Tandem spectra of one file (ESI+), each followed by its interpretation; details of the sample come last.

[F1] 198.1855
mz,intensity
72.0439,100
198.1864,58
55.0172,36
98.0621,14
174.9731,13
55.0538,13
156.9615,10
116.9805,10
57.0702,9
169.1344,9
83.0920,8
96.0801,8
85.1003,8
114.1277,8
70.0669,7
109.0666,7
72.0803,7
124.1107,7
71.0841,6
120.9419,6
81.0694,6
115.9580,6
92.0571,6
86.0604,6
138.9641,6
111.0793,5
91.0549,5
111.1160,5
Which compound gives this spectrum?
C12H24NO+; most likely C12H23NO as [M+H]+. No structure assigned. Estimated probability 0.86. It comes off at 15.2 min.
Peak formulas, by exact mass: 55.0172 = C3H3O+; 55.0538 = C4H7+; 57.0702 = C4H9+; 72.0439 = C3H6NO+; 72.0803 = C4H10N+; 81.0694 = C6H9+; 85.1003 = C6H13+; 86.0604 = C4H8NO+; 91.0549 = C7H7+; 96.0801 = C6H10N+; 111.1160 = C8H15+ (loss of C4H9NO); 114.1277 = C7H16N+ (loss of C5H8O); 198.1864 = C12H24NO+ precursor
Chance of each structure for C12H23NO [M+H]+: Azacyclotridecan-2-one, O=C1CCCCCCCCCCCN1 (0.07); N-(2,4-dimethylheptan-4-yl)prop-2-enamide, C=CC(=O)NC(C)(CCC)CC(C)C (0.05); none of these (0.88)

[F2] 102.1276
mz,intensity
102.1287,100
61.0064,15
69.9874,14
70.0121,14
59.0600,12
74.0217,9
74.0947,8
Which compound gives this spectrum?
Best ion formula, uncertain: C6H16N+. It comes off at 16.5 min.

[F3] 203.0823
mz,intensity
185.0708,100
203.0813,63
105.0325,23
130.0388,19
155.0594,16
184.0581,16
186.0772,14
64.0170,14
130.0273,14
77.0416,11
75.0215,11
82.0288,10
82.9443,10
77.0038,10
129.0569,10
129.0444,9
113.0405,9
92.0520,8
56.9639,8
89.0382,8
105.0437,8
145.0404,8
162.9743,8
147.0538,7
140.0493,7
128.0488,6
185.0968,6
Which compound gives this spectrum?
Tentatively Vasicinone, O=c1c2ccccc2nc2n1CCC2O (C11H10N2O2, [M+H]+). It comes off at 15.9 min.

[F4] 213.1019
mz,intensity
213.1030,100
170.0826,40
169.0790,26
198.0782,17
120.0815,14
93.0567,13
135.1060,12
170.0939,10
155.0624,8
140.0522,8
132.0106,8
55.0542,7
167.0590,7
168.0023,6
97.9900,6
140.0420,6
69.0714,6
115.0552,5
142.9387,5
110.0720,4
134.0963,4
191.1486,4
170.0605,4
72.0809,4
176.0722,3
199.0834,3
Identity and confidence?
C13H13N2O+; most likely C13H12N2O as [M+H]+. No structure assigned. It comes off at 16.8 min.

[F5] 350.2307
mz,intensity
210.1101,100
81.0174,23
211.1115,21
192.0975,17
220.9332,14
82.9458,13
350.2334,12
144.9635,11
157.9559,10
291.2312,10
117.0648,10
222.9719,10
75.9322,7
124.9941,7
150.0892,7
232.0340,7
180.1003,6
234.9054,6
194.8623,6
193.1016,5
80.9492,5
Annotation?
Best ion formula, uncertain: C18H33NNaO4+. A better scan would help confirm this. Estimated probability 0.77. It comes off at 16.3 min.
Peak formulas, by exact mass: 81.0174 = CH5O4+; 150.0892 = C7H13NNaO+; 180.1003 = C8H15NNaO2+; 210.1101 = C9H17NNaO3+; 350.2334 = C18H33NNaO4+ precursor

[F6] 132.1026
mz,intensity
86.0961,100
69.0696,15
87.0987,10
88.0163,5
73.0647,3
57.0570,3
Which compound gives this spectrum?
[M+H]+ of C6H13NO2; a weak lead is Isoleucine, CCC(C)C(N)C(=O)O or something close to it. Likely class: Carboxylic acids and derivatives. Estimated probability 0.55. It comes off at 15.3 min.
Peak formulas, by exact mass: 69.0696 = C5H9+ (loss of CH5NO2); 86.0961 = C5H12N+ (loss of CH2O2)
Chance of each structure for C6H13NO2 [M+H]+: Isoleucine, CCC(C)C(N)C(=O)O (0.55); none of these (0.45)

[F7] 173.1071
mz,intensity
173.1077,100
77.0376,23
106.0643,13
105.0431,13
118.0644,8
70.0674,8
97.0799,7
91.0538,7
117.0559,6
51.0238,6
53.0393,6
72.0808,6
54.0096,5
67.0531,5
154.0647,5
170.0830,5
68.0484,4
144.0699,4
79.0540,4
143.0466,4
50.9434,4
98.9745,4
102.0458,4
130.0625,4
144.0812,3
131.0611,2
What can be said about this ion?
Best ion formula, uncertain: C11H13N2+. It comes off at 14.6 min.

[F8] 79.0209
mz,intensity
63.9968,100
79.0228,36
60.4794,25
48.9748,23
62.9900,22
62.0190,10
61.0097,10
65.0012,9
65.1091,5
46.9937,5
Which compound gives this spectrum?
Likely Dimethyl sulfoxide, C[S+](C)[O-] (C2H6OS, [M+H]+). A better scan would help confirm this. Estimated probability 0.84. It comes off at 16.6 min.
Peak formulas, by exact mass: 48.9748 = HOS+ (loss of C2H6); 62.9900 = CH3OS+ (loss of CH4)
Chance of each structure for C2H6OS [M+H]+: Dimethyl sulfoxide, C[S+](C)[O-] (0.84); none of these (0.16)

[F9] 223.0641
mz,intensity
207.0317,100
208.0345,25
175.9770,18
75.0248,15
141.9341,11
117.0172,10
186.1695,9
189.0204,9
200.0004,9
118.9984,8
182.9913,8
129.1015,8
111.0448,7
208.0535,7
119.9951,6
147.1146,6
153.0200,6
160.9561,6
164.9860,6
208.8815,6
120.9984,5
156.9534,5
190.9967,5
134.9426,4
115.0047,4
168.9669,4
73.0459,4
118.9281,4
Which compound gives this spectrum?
Best ion formula, uncertain: C9H19S3+. A better scan would help confirm this. It comes off at 14.9 min.

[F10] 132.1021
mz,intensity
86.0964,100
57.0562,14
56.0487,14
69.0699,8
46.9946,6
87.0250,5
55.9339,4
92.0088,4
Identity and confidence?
C6H14NO2+; most likely C6H13NO2 as [M+H]+. No structure assigned. A better scan would help confirm this. Estimated probability 0.93. It comes off at 15.8 min.
Peak formulas, by exact mass: 56.0487 = C3H6N+ (loss of C3H8O2); 69.0699 = C5H9+ (loss of CH5NO2); 86.0964 = C5H12N+ (loss of CH2O2)
Chance of each structure for C6H13NO2 [M+H]+: Leucine, CC(C)CC(N)C(=O)O (0.47); Isoleucine, CCC(C)C(N)C(=O)O (0.07); none of these (0.46)

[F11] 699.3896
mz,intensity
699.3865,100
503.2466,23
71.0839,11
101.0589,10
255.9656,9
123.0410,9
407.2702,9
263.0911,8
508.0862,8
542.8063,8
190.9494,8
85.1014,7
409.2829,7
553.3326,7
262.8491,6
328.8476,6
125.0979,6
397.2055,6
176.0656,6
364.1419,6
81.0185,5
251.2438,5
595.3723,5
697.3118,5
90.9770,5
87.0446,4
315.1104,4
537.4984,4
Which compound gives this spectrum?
Losses from the precursor: C6H10O4 to 553.3326. Small ions: 87.0446 C4H7O2+, 85.1014 C6H13+. It comes off at 17.0 min.

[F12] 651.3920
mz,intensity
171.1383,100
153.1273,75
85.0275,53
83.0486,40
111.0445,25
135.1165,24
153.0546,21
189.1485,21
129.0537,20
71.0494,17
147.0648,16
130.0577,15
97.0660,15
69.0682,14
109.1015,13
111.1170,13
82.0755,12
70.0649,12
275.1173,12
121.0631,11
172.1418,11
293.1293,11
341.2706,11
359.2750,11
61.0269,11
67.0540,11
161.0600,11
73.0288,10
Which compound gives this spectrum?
Small ions: 171.1383 C10H19O2+, 153.1273 C10H17O+, 153.0546 C8H9O3+, 135.1165 C10H15+, 111.1170 C8H15+, 111.0445 C6H7O2+, 109.1015 C8H13+, 73.0288 C3H5O2+, 71.0494 C4H7O+, 70.0649 C4H8N+, 67.0540 C5H7+. It comes off at 16.2 min.

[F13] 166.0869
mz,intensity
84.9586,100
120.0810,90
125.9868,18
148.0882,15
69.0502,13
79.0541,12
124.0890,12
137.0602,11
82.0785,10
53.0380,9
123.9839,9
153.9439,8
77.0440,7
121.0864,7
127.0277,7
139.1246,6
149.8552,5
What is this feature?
Best ion formula, uncertain: C9H12NO2+. A better scan would help confirm this. Much of the strong signal is not assigned to this ion. It comes off at 15.4 min.

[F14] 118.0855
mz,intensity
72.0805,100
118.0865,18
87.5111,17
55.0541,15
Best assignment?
Ion formula C5H12NO2+; adduct and structure open. Likely class: Carboxylic acids and derivatives. Estimated probability 1.00. It comes off at 15.7 min.
Peak formulas, by exact mass: 55.0541 = C4H7+ (loss of CH5NO2); 72.0805 = C4H10N+ (loss of CH2O2); 118.0865 = C5H12NO2+ precursor

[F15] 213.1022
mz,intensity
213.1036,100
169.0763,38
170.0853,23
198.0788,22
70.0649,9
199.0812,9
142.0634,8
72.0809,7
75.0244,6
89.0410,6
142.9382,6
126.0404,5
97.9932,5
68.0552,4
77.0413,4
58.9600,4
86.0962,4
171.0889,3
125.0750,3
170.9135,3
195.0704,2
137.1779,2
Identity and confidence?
C13H13N2O+; most likely C13H12N2O as [M+H]+. No structure assigned. It comes off at 15.8 min.

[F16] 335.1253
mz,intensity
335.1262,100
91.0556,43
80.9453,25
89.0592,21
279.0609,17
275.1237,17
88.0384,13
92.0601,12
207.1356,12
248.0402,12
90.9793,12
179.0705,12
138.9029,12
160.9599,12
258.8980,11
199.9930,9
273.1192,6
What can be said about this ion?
Best ion formula, uncertain: C19H20NaO4+. A better scan would help confirm this. It comes off at 16.6 min.

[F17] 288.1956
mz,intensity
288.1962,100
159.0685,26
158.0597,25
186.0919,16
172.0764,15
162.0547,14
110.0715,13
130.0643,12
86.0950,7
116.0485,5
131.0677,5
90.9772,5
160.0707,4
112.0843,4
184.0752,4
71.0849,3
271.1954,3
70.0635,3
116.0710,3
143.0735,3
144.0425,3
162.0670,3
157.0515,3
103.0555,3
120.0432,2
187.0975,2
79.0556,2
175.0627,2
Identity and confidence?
Ion formula C18H26NO2+; adduct and structure open. A better scan would help confirm this. Estimated probability 0.95. It comes off at 15.0 min.
Peak formulas, by exact mass: 71.0849 = C5H11+; 116.0710 = C5H10NO2+; 130.0643 = C9H8N+; 143.0735 = C10H9N+•; 157.0515 = C10H7NO+•; 158.0597 = C10H8NO+; 159.0685 = C10H9NO+•; 162.0547 = C9H8NO2+; 162.0670 = C10H10O2+•; 172.0764 = C11H10NO+; 186.0919 = C12H12NO+; 288.1962 = C18H26NO2+ precursor

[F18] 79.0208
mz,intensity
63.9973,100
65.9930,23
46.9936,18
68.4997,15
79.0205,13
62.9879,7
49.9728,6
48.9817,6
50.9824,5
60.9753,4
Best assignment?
Likely Dimethyl sulfoxide, C[S+](C)[O-] (C2H6OS, [M+H]+). A better scan would help confirm this. Estimated probability 0.73. It comes off at 15.9 min.
Chance of each structure for C2H6OS [M+H]+: Dimethyl sulfoxide, C[S+](C)[O-] (0.73); none of these (0.27)

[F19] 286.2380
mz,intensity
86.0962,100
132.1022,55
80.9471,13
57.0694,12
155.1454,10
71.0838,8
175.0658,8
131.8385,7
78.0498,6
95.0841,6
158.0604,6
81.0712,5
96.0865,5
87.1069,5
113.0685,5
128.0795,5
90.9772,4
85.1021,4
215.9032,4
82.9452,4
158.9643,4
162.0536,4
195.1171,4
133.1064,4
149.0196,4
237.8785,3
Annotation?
[M+H]+ of C16H31NO3; a weak lead is 2-(decanoylamino)hexanoic acid, CCCCCCCCCC(=O)NC(CCCC)C(=O)O or something close to it. Likely class: Carboxylic acids and derivatives. A better scan would help confirm this. Estimated probability 0.50. It comes off at 15.4 min.
Peak formulas, by exact mass: 57.0694 = C4H9+; 85.1021 = C6H13+; 86.0962 = C5H12N+; 132.1022 = C6H14NO2+
Chance of each structure for C16H31NO3 [M+H]+: Leu-C10:0, CCCCCCCCCC(=O)NC(CC(C)C)C(=O)O (0.30); 2-(decanoylamino)hexanoic acid, CCCCCCCCCC(=O)NC(CCCC)C(=O)O (0.03); none of these (0.67)

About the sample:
Species: Pseudomonas aeruginosa
MS platform: timsTOF Pro
Study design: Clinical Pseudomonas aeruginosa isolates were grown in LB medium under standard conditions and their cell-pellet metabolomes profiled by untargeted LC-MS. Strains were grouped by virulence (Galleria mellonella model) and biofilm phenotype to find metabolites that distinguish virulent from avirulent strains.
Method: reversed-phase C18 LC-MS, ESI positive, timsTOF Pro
Material: bacterial cell pellet
Medium: LB medium
Time: grown to OD600 about 2
Strain: isolate ESP046
Extract: methanol
Study: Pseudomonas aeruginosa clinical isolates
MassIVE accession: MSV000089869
